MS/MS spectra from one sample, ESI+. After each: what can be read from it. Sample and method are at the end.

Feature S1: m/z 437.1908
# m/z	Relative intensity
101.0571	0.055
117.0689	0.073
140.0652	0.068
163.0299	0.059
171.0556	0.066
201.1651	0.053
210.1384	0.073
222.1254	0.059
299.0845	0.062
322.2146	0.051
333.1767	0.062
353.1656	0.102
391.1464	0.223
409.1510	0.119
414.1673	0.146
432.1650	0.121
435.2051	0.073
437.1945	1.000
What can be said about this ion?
Best ion formula, uncertain: C24H30NaO6+. This scan alone may not settle the call. Elutes at 311 s.

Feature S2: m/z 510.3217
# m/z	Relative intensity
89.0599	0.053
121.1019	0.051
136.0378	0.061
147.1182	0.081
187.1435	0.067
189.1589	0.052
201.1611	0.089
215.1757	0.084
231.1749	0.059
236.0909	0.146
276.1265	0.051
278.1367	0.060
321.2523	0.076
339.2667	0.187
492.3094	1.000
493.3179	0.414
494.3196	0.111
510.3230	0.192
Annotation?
Best ion formula, uncertain: C31H44NO5+. Likely class: Steroids and steroid derivatives. (p = 0.89). Elutes at 313 s.

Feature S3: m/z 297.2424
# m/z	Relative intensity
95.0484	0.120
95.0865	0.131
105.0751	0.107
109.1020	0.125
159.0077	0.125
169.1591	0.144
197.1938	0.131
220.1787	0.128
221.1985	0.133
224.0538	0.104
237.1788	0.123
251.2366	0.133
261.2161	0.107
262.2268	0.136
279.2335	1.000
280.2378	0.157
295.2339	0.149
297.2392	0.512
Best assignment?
Losses from the precursor: CH2O2 to 251.2366. By mass alone: 169.1591 C11H21O+. Elutes at 313 s.

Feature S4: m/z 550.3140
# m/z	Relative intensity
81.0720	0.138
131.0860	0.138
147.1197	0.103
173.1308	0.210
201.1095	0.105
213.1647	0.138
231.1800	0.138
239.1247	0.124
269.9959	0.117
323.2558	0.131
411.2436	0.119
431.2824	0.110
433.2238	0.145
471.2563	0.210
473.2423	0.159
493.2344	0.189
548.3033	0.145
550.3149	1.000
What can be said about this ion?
Composition C31H45NNaO6+; not identified further. Another ion of the same compound would help confirm this. Elutes at 314 s.

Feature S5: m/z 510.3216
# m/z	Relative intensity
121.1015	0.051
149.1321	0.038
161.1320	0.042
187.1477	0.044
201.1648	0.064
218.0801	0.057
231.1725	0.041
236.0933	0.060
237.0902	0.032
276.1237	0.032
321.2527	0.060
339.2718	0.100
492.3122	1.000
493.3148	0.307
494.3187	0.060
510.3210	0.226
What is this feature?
Best ion formula, uncertain: C31H44NO5+. Likely class: Steroids and steroid derivatives. (p = 0.89). Elutes at 311 s.

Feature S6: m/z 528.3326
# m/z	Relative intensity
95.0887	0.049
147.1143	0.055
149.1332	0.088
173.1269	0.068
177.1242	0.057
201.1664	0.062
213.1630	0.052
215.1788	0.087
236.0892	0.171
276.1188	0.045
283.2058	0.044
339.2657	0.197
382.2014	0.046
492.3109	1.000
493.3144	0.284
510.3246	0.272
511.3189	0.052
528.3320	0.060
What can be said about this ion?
C31H46NO6+; most likely C31H45NO6 as [M+H]+. No structure assigned. This scan alone may not settle the call. (p = 0.71). Elutes at 312 s.
Candidates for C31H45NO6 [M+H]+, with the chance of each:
CC(CCC(=O)Nc1ccc(O)c(C(=O)O)c1)C1CCC2C3CCC4CC(O)CCC4(C)C3CC(O)C12C (in silico): 0.12
CC(CCC(=O)Nc1ccc(O)c(C(=O)O)c1)C1CCC2C3C(O)CC4CC(O)CCC4(C)C3CCC12C: 0.04
not listed: 0.84

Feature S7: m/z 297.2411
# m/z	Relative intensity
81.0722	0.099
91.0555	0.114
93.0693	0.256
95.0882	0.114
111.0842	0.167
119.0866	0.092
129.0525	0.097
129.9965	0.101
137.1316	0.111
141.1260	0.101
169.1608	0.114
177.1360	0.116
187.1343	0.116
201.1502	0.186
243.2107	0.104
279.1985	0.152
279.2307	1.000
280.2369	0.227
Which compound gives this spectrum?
Best ion formula, uncertain: C18H33O3+. Elutes at 311 s.

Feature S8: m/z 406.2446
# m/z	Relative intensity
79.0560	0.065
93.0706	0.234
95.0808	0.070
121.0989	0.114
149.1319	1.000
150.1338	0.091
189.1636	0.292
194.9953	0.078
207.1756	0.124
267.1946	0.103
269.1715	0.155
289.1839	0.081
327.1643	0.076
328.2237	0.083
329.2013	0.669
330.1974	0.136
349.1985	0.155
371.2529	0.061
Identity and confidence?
Best ion formula, uncertain: C19H36NO8+. This scan alone may not settle the call. (p = 0.83). Elutes at 314 s.

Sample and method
Source: Homo sapiens
Instrument: maXis impact HD
Study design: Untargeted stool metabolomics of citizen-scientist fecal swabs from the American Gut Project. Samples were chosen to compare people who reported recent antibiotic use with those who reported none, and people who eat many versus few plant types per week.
Material: stool (fecal swab)
Extract: 90% ethanol-water
Method: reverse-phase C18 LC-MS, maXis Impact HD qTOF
Title: American Gut Phase 1 - Metabolomics
